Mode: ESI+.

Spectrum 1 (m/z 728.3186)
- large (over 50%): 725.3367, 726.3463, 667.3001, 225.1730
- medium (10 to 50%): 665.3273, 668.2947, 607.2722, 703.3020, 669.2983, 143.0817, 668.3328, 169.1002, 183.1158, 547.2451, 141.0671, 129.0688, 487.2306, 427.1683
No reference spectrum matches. No confident formula. Mass differences fit C2H4O2 to 668.2947. Fragments with one fitting formula: 169.1002 C13H13+, 129.0688 C10H9+. Retention time: 5.4 min.

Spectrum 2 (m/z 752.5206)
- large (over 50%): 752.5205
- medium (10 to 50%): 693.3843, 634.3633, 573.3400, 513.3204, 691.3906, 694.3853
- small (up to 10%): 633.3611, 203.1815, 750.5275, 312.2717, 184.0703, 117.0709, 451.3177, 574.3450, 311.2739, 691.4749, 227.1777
Best ion formula, uncertain: C40H76NNaO8P+. Retention time: 6.9 min.

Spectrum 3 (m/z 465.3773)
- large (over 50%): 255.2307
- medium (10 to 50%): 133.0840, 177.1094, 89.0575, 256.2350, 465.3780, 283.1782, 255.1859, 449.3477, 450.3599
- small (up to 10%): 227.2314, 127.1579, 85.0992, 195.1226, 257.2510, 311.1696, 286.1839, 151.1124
The ion is C25H53O7+. A better scan would help confirm this. Some main peaks are unassigned, so the spectrum may be mixed. Retention time: 7.0 min.

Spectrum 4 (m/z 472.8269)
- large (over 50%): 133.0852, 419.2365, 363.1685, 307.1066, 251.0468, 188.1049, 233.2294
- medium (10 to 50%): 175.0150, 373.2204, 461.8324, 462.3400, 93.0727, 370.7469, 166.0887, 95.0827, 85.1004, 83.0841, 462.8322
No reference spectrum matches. No confident formula. Fragments with one fitting formula: 85.1004 C6H13+. Retention time: 6.8 min.

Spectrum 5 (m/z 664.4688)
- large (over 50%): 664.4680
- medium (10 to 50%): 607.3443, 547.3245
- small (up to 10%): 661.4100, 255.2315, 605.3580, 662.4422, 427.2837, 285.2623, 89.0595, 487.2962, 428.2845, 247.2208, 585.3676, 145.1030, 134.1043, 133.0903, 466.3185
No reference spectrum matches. No confident formula. Fragments with one fitting formula: 89.0595 C4H9O2+. Commonly read as 89.0595 (polyethylene glycol unit), though other structures fit. Retention time: 6.9 min.

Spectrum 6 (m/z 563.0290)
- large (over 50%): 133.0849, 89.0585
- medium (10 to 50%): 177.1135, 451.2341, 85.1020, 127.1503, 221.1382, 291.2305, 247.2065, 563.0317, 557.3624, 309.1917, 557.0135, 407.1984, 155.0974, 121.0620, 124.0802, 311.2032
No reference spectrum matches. No confident formula. Fragments with one fitting formula: 85.1020 C6H13+. Retention time: 6.2 min.

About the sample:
Organism: Homo sapiens
MS platform: maXis impact HD
This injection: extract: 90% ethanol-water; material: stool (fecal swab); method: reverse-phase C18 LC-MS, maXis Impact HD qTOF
Dataset: American Gut Phase 1 - Metabolomics
